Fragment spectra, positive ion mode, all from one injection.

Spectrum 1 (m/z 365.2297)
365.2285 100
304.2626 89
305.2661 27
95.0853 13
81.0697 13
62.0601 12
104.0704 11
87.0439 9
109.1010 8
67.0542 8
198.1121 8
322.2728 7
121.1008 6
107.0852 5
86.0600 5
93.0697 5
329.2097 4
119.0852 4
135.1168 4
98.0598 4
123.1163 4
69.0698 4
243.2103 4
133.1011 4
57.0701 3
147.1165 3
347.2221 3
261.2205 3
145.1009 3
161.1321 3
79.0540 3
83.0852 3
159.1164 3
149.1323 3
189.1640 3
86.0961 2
Low-mass fragments fit 109.1010 C8H13+, 107.0852 C8H11+, 104.0704 C4H10NO2+, 95.0853 C7H11+, 93.0697 C7H9+, 87.0439 C4H7O2+, 86.0600 C4H8NO+, 81.0697 C6H9+, 67.0542 C5H7+, 62.0601 C2H8NO+. Observed at 6.3 min.

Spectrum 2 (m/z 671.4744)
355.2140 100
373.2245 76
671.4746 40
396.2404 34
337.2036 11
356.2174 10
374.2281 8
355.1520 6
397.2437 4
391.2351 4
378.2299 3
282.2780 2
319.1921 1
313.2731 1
Ranked ion formulas (unconfirmed): C36H68N2O7P+ 0.13. Observed at 6.2 min.

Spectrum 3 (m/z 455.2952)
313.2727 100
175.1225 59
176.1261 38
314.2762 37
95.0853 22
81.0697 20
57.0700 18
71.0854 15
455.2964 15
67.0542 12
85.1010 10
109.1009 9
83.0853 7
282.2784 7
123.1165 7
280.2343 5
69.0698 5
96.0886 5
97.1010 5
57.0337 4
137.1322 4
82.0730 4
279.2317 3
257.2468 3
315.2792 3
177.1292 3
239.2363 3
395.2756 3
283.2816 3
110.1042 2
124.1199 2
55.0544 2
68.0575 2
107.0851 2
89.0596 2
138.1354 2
The ion is C21H45NO7P+. Likely class: Glycerophospholipids. The selected precursor is its M+1 isotope peak. Confidence 0.98. Observed at 6.3 min.

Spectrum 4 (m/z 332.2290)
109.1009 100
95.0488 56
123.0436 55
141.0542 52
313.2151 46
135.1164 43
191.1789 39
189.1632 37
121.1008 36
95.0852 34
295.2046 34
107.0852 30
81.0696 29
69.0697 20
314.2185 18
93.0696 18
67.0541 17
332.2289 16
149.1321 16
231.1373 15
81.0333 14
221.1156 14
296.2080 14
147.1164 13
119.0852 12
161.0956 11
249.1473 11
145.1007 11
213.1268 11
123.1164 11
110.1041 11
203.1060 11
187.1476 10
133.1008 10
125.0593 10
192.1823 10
Likely formula C21H30O3 ([M+H]+, ion C21H31O3+). The selected precursor is its M+1 isotope peak. Confidence 0.87. Observed at 6.1 min.

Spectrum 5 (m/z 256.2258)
95.0853 100 C7H11+
97.1009 77 C7H13+
69.0698 73 C5H9+
81.0697 72 C6H9+
83.0853 67 C6H11+
203.1790 49 C15H23+
109.1009 47 C8H13+
121.1009 41
67.0542 35 C5H7+
57.0700 34 C4H9+
221.1893 32 C15H25O+
111.1166 31 C8H15+
123.1164 29 C9H15+
55.0544 27 C4H7+
256.2265 25 C15H30NO2+ precursor
135.1165 23 C10H15+
71.0854 23 C5H11+
139.1114 22 C9H15O+
107.0852 21 C8H11+
147.1164 19
133.1009 19 C10H13+
93.0697 17 C7H9+
137.1321 16 C10H17+
149.1320 16
219.2101 16
125.0957 15 C8H13O+
97.0646 15 C6H9O+
85.1009 13 C6H13+
239.1996 11 C15H27O2+
161.1321 11 C12H17+
111.0802 10 C7H11O+
137.0957 10 C9H13O+
165.1266 10
151.1114 10
119.0853 10 C9H11+
163.1477 10 C12H19+
Likely formula C15H26O2 ([M+NH4]+, ion C15H30NO2+). Confidence 0.88. Observed at 6.3 min.

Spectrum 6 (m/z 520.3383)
184.0729 100 C5H15NO4P+
306.2782 60 C20H36NO+
104.1067 43 C5H14NO+
86.0962 13 C5H12N+
520.3387 13 C26H51NO7P+ precursor
307.2814 7
86.0598 5 C4H8NO+
124.9995 5 C2H6O4P+
60.0809 4
502.3280 3
146.9814 3
337.2722 3
185.0764 2
95.0852 2
117.0543 2
81.0697 2
314.2764 2
460.2503 2
220.0938 1
67.0542 1
105.1100 1
98.0598 1
432.2794 1
Tentatively the lipid LPC 18:2 (C26H50NO7P, [M+H]+). Confidence 0.63. Observed at 6.3 min.

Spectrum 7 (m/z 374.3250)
116.0703 100 C5H10NO2+
356.3150 78 C21H42NO3+
98.0598 26 C5H8NO+
100.0755 23 C5H10NO+
374.3257 20 C21H44NO4+ precursor
338.3046 13 C21H40NO2+
357.3183 12
70.0650 10 C4H8N+
74.0599 6 C3H8NO+
320.2935 6 C21H38NO+
112.0755 6 C6H10NO+
88.0755 6 C4H10NO+
86.0598 6 C4H8NO+
95.0853 4 C7H11+
81.0697 4
265.2522 4
117.0739 3
109.1009 3
308.2938 3
69.0698 3
83.0853 3
255.2312 3
67.0542 3
72.0442 3
119.0853 3
91.0540 2
57.0700 2
128.0702 2
58.0653 2
339.3087 2
93.0699 2
121.1010 2
82.0649 2
97.1011 2
55.0544 2
60.0445 2
Tentatively the lipid Cer 21:0;O3 (C21H43NO4, [M+H]+). Confidence 0.65. Observed at 6.2 min.

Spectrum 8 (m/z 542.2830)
237.0128 100 C5H11NaO7P+
524.1330 27
506.1224 26
120.9658 21
191.0697 20 C11H11O3+
146.9813 19 C2H5NaO4P+
117.0543 10 C5H9O3+
219.0023 9 C5H9NaO6P+
483.2465 9 C23H41NaO7P+
264.1588 7 C15H22NO3+
282.0752 6
86.0962 6 C5H12N+
525.1370 6
219.0645 6 C12H11O4+
507.1263 6
337.2727 5 C21H37O3+
496.1375 5
509.1093 5
243.0647 3
306.2782 3
271.0832 3
238.0161 3
157.0467 2
199.1689 2
261.0751 2
481.1132 2
324.0855 2
163.0750 2
81.0697 2
95.0852 2
217.0850 2
184.1692 2
478.1286 2
482.1205 2
527.1194 2
270.0752 2
Best ion formula, uncertain: C25H46NNaO8P+. Confidence 0.51. Observed at 6.2 min.

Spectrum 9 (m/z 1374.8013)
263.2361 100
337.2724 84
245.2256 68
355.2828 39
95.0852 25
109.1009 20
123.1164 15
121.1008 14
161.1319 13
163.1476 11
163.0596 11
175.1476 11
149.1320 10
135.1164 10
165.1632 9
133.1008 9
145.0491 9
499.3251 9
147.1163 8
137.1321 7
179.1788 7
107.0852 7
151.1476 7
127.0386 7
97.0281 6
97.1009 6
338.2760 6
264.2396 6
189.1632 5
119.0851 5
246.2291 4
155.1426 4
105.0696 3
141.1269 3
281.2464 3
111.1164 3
Low-mass fragments fit 165.1632 C12H21+, 163.1476 C12H19+, 163.0596 C6H11O5+, 161.1319 C12H17+, 151.1476 C11H19+, 149.1320 C11H17+, 147.1163 C11H15+, 145.0491 C6H9O4+, 137.1321 C10H17+, 135.1164 C10H15+, 133.1008 C10H13+, 127.0386 C6H7O3+, 123.1164 C9H15+, 119.0851 C9H11+, 109.1009 C8H13+, 107.0852 C8H11+, 97.1009 C7H13+, 97.0281 C5H5O2+, 95.0852 C7H11+. Observed at 6.1 min.

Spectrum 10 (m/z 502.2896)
195.0025 100 C3H9NaO6P+
306.2783 20 C20H36NO+
86.0598 8 C4H8NO+
308.2938 5 C20H38NO+
429.0951 3
176.9919 3
307.2819 2
86.0961 2
196.0058 2
484.2657 1
188.0705 1
142.0860 1
[M+Na]+ of C23H46NO7P; a weak lead is GP-NAE 18:1, CCCCCCCCC=CCCCCCCCC(=O)NCCOP(=O)(O)OCC(O)CO or something close to it. Likely class: Glycerophospholipids. Confidence 0.52. Observed at 6.3 min.
Chance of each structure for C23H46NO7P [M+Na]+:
- GP-NAE 18:1, CCCCCCCCC=CCCCCCCCC(=O)NCCOP(=O)(O)OCC(O)CO: 0.52
- CCCCCCCCC=CCCCCCCCC(=O)C(CN)OP(=O)(O)OCC(O)CO: 0.06
- not listed: 0.42

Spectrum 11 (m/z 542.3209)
146.9813 100 C2H5NaO4P+
237.0127 65 C5H11NaO7P+
483.2466 45 C23H41NaO7P+
86.0962 34 C5H12N+
337.2725 28 C21H37O3+
542.3220 27 C26H50NNaO7P+ precursor
120.9658 15
506.1245 10
524.1348 9
81.0697 9 C6H9+
95.0852 8 C7H11+
117.0543 7 C5H9O3+
67.0542 6 C5H7+
219.0022 6 C5H9NaO6P+
69.0698 6 C5H9+
484.2500 6
359.2545 5 C21H36NaO3+
83.0853 5 C6H11+
109.1009 4 C8H13+
188.0078 4
338.2760 3
191.0697 3
97.1010 3
104.1067 3
184.1691 3
55.0544 3
525.1390 3
507.1272 2
123.1164 2
57.0336 2
93.0696 2
306.2781 2
71.0728 2
107.0852 2
121.1007 2
238.0160 2
Likely formula C26H50NO7P ([M+Na]+, ion C26H50NNaO7P+). Confidence 0.97. Observed at 6.2 min.

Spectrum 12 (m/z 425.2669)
425.2669 100 C27H37O4+ precursor
265.1580 30 C19H21O+
81.0697 20 C6H9+
95.0853 19 C7H11+
67.0542 12 C5H7+
147.0913 10
109.1009 10 C8H13+
89.0595 10
69.0698 9 C5H9+
123.1164 9 C9H15+
263.2363 8 C18H31O+
93.0697 7 C7H9+
81.0333 7 C5H5O+
97.0282 7 C5H5O2+
107.0853 7 C8H11+
121.1009 6
83.0853 6 C6H11+
266.1625 6
71.0854 5 C5H11+
133.0857 5
137.1321 5 C10H17+
247.1476 5 C19H19+
133.1009 5 C10H13+
69.0334 5 C4H5O+
283.1700 4
135.1165 4 C10H15+
221.1324 4 C17H17+
119.0853 4 C9H11+
79.0541 4 C6H7+
161.1321 4 C12H17+
97.0646 4 C6H9O+
105.0696 4 C8H9+
149.1322 4 C11H17+
337.2150 4 C23H29O2+
173.0957 4 C12H13O+
97.1010 3 C7H13+
Best ion formula, uncertain: C27H37O4+. Possibly formed in the source. Confidence 0.66. Observed at 6.1 min.

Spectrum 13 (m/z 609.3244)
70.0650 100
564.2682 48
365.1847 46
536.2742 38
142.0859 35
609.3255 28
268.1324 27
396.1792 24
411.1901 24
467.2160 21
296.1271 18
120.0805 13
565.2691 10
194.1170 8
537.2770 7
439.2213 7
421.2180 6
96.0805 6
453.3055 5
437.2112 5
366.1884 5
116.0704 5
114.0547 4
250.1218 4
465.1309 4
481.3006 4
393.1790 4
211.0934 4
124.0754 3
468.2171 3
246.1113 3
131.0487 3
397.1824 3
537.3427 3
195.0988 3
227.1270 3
Losses from the precursor: C2H7N to 564.2682. Low-mass fragments fit 142.0859 C7H12NO2+, 120.0805 C8H10N+, 96.0805 C6H10N+, 70.0650 C4H8N+. Often a marker: 70.0650 (proline immonium); isomers are possible. Ranked ion formulas (unconfirmed): C31H46N4NaO7+ 0.09. Observed at 6.2 min.

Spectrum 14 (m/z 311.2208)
294.2782 100
86.0598 85
293.2106 50 C18H29O3+
95.0853 32 C7H11+
81.0697 27 C6H9+
69.0698 27 C5H9+
109.1009 19 C8H13+
83.0853 18 C6H11+
67.0542 18 C5H7+
97.1009 16 C7H13+
264.2679 14
93.0697 14 C7H9+
133.1008 13 C10H13+
79.0540 13 C6H7+
105.0696 12 C8H9+
55.0544 12 C4H7+
107.0852 11 C8H11+
57.0700 10 C4H9+
147.1164 10 C11H15+
71.0854 10 C5H11+
119.0852 10 C9H11+
276.2678 10
91.0540 10 C7H7+
56.0497 10
121.1008 10
68.0494 8
135.1165 8 C10H15+
123.1165 6 C9H15+
259.2413 6
111.1165 6 C8H15+
294.2161 5
125.0958 5 C8H13O+
99.0802 5 C6H11O+
100.0754 5
94.0649 5
97.0646 5 C6H9O+
The ion is C18H31O4+. Confidence 0.99. Observed at 6.1 min.

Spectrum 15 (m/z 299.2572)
282.2783 100
81.0697 56 C6H9+
95.0853 53 C7H11+
71.0854 52 C5H11+
57.0700 44 C4H9+
83.0853 41 C6H11+
97.1010 36 C7H13+
69.0698 34 C5H9+
109.1009 29 C8H13+
155.1426 27 C10H19O+
141.1270 27 C9H17O+
67.0542 24 C5H7+
123.1165 21 C9H15+
245.2257 21 C18H29+
263.2362 19 C18H31O+
299.2571 18 C18H35O3+ precursor
85.1009 16 C6H13+
111.1165 16 C8H15+
55.0544 14 C4H7+
252.2678 12
253.2518 12 C17H33O+
280.2625 11
107.0852 11 C8H11+
133.1008 11 C10H13+
121.1010 11
147.1164 10 C11H15+
93.0696 10 C7H9+
281.2436 10
137.1322 10 C10H17+
161.1321 8 C12H17+
119.0852 8 C9H11+
264.2682 7
149.1322 7 C11H17+
79.0540 7 C6H7+
125.1322 7 C9H17+
135.1164 7 C10H15+
Likely formula C18H34O3 ([M+H]+, ion C18H35O3+). Likely class: Fatty Acyls. Confidence 0.83. Observed at 6.2 min.
Chance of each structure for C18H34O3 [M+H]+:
- 9-Oxooctadecanoic acid, CCCCCCCCCC(=O)CCCCCCCC(=O)O: 0.46
- 10-Oxooctadecanoic acid, CCCCCCCCC(=O)CCCCCCCCC(=O)O: 0.05
- FA 18:1+1O, CCCCCCCCC1OC1CCCCCCCC(=O)O: 0.04
- not listed: 0.45

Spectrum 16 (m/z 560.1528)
560.1528 100 C30H26NO10+ precursor
542.1431 91 C30H24NO9+
191.0697 52 C11H11O3+
524.1323 34 C30H22NO8+
543.1464 18
496.1375 17 C29H22NO7+
219.0645 15 C12H11O4+
282.0751 14 C16H12NO4+
509.1085 11 C29H19NO8+•
261.0749 9 C14H13O5+
324.0855 7 C18H14NO5+
271.0832 7
481.1136 7
243.0645 7 C14H11O4+
525.1354 6
453.1189 5
217.0852 5 C13H13O3+
506.1212 4 C30H20NO7+
482.1204 4
270.0753 4 C15H12NO4+
527.1201 3
163.0749 3
192.0730 3
296.0906 3
497.1411 3
242.0803 3
454.1255 3
215.0697 3
440.1113 3
272.0897 2
478.1272 2
510.1104 2
271.0583 2
227.0698 2
244.0594 2
256.0730 2
[M+H]+ of C30H25NO10; a weak lead is COc1cc(O)c2c(c1)C1=CC3=Nc4cc(C)c(-c5cc(OC)cc(O)c5C(=O)O)cc4OC3(O)CC1(C)OC2=O or something close to it. Likely class: Benzoxazines. Confidence 0.52. Observed at 6.2 min.
Chance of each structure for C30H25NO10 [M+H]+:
- COc1cc(O)c2c(c1)C1=CC3=Nc4cc(C)c(-c5cc(OC)cc(O)c5C(=O)O)cc4OC3(O)CC1(C)OC2=O: 0.41
- not listed: 0.59

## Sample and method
Organism: Alternaria
Instrument: Q Exactive
This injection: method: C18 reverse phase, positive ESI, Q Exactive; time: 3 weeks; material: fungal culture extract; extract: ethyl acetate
Project: Chemical and Genetic Fungal Diversity
Keywords: LCMS, ALTERNARIA
